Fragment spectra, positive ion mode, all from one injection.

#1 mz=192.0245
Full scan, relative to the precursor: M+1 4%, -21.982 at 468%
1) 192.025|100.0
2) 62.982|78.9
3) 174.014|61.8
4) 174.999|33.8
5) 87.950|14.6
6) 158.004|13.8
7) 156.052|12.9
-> Mass differences fit NH3 to 174.999, H2O to 174.014, C5H7NO3 to 62.982. It comes off at 44 s. CE 35.

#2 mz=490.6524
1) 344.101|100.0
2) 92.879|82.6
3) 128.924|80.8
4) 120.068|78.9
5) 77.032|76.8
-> Reads as inorganic or metal-containing ion. This scan alone may not settle the call. Confidence 0.78. It comes off at 43 s. CE 35.

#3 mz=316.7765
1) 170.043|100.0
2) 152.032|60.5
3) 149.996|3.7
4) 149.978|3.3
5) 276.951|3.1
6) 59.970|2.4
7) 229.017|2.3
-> Reads as inorganic or metal-containing ion. This scan alone may not settle the call. Confidence 0.78. It comes off at 43 s. CE 35.

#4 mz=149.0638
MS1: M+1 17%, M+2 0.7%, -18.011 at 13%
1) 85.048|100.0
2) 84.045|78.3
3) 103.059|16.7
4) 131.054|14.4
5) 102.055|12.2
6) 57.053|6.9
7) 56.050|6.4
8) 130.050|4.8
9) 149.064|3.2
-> Ion formula C5H10NO4+; adduct and structure open. What was isolated is the M+1 isotope of that ion. It comes off at 45 s. CE 35.

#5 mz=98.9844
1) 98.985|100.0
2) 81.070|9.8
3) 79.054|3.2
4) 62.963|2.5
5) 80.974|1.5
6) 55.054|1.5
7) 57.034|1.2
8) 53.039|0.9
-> Ion formula probably H4O4P+. Possibly formed in the source. It comes off at 44 s. CE 35.

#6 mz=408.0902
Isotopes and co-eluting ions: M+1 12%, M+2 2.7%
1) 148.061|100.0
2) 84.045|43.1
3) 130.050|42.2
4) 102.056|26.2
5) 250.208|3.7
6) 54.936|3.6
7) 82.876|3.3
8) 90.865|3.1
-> Small ions: 148.061 C5H10NO4+, 130.050 C5H8NO3+, 102.056 C4H8NO2+, 84.045 C4H6NO+. Often a marker: 84.045 (glutamate or glutamine fragment); isomers are possible. Tentative formulas, best first: C11H23NO13P+ (score 0.38, explains 79%); C16H19NNaO10+ (score 0.32, explains 79%); C22H18NO5S+ (score 0.22, explains 79%). It comes off at 46 s. CE 35.

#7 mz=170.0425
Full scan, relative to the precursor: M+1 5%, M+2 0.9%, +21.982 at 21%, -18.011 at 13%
1) 152.032|100.0 [C5H7NNaO3+ loss of H2O]
2) 170.043|28.2 [precursor]
3) 93.058|27.4
4) 81.070|13.7
5) 92.050|13.0
6) 142.826|12.2
7) 67.054|10.6 [C5H7+]
8) 121.070|10.4
-> Likely glutamic acid, NC(CCC(=O)O)C(=O)O (C5H9NO4, [M+Na]+). Likely class: Carboxylic acids and derivatives. Confidence 0.89. It comes off at 44 s. CE 35.
Chance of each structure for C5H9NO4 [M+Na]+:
glutamic acid, NC(CCC(=O)O)C(=O)O: 0.89
not listed: 0.11

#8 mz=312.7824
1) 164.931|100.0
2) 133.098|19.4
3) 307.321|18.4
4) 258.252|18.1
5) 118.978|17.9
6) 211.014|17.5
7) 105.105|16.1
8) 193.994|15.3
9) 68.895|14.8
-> Reads as inorganic or metal-containing ion. This scan alone may not settle the call. Confidence 0.78. It comes off at 43 s. CE 35.

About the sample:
Sample origin: Vibrio cholerae
Mass spectrometer: Thermo Fusion Orbitrap
This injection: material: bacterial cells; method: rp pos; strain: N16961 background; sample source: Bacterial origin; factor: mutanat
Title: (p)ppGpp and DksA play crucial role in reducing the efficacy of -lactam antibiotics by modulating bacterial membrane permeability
